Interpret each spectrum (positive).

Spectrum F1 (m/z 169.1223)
169.122 234 precursor
151.148 60
151.112 490 C10H15O+ loss of H2O
151.075 64
151.045 82
151.028 83
151.001 150
150.900 64
133.101 219 C10H13+ loss of 2 H2O
133.035 128
132.890 78
123.117 546 C9H15+ loss of CH2O2
123.080 147 C8H11O+ loss of C2H6O
111.080 65 C7H11O+ loss of C3H6O
109.101 327 C8H13+ loss of C2H4O2
109.065 274 C7H9O+ loss of C3H8O
107.086 925 C8H11+ loss of C2H6O2
105.070 63 C8H9+ loss of C2H8O2
97.008 226
95.086 222 C7H11+ loss of C3H6O2
93.070 246 C7H9+ loss of C3H8O2
91.054 54 C7H7+ loss of C3H10O2
85.059 999
81.070 283 C6H9+ loss of C4H8O2
71.049 68 C4H7O+ loss of C6H10O
69.070 49 C5H9+ loss of C5H8O2
67.054 76 C5H7+ loss of C5H10O2
57.034 47 C3H5O+ loss of C7H12O
Annotation: Likely formula C10H16O2 ([M+H]+, ion C10H17O2+). Confidence 0.95. RT 335 s.

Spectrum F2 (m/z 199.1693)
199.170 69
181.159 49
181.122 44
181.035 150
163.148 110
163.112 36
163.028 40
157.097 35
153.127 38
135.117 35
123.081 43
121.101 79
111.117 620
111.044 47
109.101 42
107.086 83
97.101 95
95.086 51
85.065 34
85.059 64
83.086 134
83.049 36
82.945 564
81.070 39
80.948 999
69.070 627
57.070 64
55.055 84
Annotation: Composition C12H23O2+; not identified further. RT 336 s.

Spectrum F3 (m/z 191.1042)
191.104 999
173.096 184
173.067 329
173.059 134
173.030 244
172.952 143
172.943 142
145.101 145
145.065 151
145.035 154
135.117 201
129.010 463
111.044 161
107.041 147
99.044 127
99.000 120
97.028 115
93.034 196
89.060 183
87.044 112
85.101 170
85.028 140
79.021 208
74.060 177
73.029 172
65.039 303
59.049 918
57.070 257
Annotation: Best ion formula, uncertain: C10H16NaO2+. RT 336 s.

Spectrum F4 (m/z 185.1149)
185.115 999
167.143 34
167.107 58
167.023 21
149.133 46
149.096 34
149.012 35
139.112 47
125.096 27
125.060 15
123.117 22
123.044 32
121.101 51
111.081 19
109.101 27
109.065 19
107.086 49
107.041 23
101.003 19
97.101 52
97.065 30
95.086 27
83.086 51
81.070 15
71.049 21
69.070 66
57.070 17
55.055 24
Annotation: Best ion formula, uncertain: C8H18NaO3+. A better scan would help confirm this. RT 337 s.

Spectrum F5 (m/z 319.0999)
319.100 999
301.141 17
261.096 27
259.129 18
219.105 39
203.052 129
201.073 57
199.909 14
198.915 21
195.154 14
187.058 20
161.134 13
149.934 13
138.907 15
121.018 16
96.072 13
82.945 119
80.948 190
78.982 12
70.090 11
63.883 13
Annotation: Likely formula C11H20O9 ([M+Na]+, ion C11H20NaO9+). RT 337 s.

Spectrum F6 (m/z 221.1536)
221.153 957 precursor
218.232 220
203.180 220
203.143 119 C14H19O+ loss of H2O
203.113 999
193.159 943 C13H21O+ loss of CO
175.148 552 C13H19+ loss of CH2O2
175.087 669
165.091 624 C10H13O2+ loss of C4H8
161.096 735 C11H13O+ loss of C3H8O
159.065 196
158.060 160
153.091 217 C9H13O2+ loss of C5H8
151.112 122 C10H15O+ loss of C4H6O
137.096 502 C9H13O+ loss of C5H8O
133.101 213 C10H13+ loss of C4H8O2
123.080 145 C8H11O+ loss of C6H10O
121.065 320 C8H9O+ loss of C6H12O
119.086 116 C9H11+ loss of C5H10O2
111.080 591 C7H11O+ loss of C7H10O
109.101 309 C8H13+ loss of C6H8O2
107.086 245 C8H11+ loss of C6H10O2
87.044 153 C4H7O2+ loss of C10H14
85.029 111 C4H5O2+ loss of C10H16
83.086 128 C6H11+ loss of C8H10O2
83.049 142 C5H7O+ loss of C9H14O
79.021 226
57.070 374 C4H9+ loss of C10H12O2
Annotation: Composition C14H21O2+; not identified further. Confidence 1.00. RT 337 s.

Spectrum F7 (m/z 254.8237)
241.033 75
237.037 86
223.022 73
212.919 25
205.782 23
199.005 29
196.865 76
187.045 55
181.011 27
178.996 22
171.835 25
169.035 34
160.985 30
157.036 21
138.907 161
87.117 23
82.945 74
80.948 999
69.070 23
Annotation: Likely inorganic or metal-containing ion. Confidence 0.80. RT 337 s.

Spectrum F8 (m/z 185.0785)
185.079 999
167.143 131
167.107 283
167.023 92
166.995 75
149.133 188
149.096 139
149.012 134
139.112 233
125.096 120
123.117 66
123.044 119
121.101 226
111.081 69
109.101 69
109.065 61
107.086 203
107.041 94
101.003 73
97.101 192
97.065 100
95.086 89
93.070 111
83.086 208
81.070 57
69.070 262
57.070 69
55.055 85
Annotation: Best ion formula, uncertain: C7H14NaO4+. RT 338 s.

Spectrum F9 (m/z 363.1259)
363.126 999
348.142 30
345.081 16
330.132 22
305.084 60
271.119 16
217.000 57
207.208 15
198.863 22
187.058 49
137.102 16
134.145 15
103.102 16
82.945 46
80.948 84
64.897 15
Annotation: Best ion formula, uncertain: C13H24NaO10+. A better scan would help confirm this. RT 338 s.

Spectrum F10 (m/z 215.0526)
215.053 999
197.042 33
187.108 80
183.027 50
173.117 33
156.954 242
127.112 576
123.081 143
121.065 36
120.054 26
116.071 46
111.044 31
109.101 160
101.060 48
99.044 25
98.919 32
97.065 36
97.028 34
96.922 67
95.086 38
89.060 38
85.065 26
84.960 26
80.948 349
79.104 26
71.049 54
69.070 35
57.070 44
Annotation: Best ion formula, uncertain: C7H12NaO6+. RT 339 s.

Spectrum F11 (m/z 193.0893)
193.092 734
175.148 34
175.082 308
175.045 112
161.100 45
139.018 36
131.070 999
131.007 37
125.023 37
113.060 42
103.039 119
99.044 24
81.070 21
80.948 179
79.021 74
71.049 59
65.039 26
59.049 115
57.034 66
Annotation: Low-mass fragments fit 131.070 C6H11O3+, 103.039 C4H7O3+, 71.049 C4H7O+, 59.049 C3H7O+, 57.034 C3H5O+. RT 339 s.

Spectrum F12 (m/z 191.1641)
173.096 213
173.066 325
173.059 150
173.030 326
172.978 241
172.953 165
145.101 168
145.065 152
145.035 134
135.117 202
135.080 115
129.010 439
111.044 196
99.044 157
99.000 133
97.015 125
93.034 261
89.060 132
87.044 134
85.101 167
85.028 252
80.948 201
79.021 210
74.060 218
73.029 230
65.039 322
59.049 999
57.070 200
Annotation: Likely formula C10H22O3 ([M+H]+, ion C10H23O3+). RT 339 s.

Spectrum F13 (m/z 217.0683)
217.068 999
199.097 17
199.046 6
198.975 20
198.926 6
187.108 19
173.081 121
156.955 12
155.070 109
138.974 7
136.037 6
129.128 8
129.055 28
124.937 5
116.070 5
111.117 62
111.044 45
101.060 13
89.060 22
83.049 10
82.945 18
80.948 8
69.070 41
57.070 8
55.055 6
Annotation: Best ion formula, uncertain: C7H14NaO6+. Possibly formed in the source. RT 340 s.

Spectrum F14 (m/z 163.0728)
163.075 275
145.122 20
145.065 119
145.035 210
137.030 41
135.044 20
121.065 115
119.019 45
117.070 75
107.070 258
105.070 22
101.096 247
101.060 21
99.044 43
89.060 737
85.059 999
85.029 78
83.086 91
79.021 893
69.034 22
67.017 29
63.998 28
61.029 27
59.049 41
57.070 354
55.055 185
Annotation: Likely formula C10H10O2 ([M+H]+, ion C10H11O2+). Some main peaks are unassigned, so the spectrum may be mixed. RT 340 s.

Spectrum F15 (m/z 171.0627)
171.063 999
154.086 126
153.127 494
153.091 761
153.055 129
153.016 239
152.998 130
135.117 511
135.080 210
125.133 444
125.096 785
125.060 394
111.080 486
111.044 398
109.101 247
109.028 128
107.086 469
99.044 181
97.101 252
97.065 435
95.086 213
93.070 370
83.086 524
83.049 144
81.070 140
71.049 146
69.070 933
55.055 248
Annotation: Likely formula C6H12O4 ([M+Na]+, ion C6H12NaO4+). RT 341 s.

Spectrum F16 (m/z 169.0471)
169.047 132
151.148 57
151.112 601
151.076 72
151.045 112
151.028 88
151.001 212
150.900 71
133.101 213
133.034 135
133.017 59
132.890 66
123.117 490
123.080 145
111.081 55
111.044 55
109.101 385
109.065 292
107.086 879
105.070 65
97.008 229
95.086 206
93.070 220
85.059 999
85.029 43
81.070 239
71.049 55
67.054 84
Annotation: Best ion formula, uncertain: C6H10NaO4+. Some main peaks are unassigned, so the spectrum may be mixed. RT 341 s.

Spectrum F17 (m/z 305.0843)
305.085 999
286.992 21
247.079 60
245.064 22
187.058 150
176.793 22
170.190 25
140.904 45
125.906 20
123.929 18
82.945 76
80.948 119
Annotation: Likely formula C10H18O9 ([M+Na]+, ion C10H18NaO9+). RT 342 s.

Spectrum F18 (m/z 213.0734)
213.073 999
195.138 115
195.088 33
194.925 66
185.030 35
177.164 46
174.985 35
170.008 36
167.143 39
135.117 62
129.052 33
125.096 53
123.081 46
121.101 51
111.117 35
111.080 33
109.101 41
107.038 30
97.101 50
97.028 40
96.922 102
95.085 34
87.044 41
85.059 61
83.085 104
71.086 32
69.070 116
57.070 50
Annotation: Best ion formula, uncertain: C8H14NaO5+. A better scan would help confirm this. RT 342 s.

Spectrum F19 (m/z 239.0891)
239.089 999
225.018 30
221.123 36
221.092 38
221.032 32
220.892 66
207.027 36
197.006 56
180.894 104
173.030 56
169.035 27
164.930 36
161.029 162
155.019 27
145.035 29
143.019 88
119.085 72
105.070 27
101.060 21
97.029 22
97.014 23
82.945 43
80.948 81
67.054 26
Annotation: Best ion formula, uncertain: C10H16NaO5+. This ion alone may not settle the call. RT 342 s.

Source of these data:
Source given for the study: environmental samples
Preparation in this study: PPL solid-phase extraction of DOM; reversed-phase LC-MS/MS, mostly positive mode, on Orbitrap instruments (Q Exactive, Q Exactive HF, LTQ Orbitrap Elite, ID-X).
Method: laboratory 24
Material: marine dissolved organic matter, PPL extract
Extract: PPL solid-phase extraction
Data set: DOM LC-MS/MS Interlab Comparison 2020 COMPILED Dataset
